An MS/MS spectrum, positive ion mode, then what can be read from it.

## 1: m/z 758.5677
strong (>30%): 478.350 496.319 497.310 502.315
medium (5-30%): 479.328 503.302 504.321 520.302 [C25H47NO8P+] 521.293 574.515 575.507 [C37H67O4+] 576.495 698.546 [C40H77NO6P+] 699.492 [C39H72O8P+]
What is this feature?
Tentative composition C42H81NO8P+. A better scan would help confirm this. Observed at 13.5 min.

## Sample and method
Mass spectrometer: LTQ Orbitrap Velos (Thermo Scientific)
Run details: run type: pooled QC
Data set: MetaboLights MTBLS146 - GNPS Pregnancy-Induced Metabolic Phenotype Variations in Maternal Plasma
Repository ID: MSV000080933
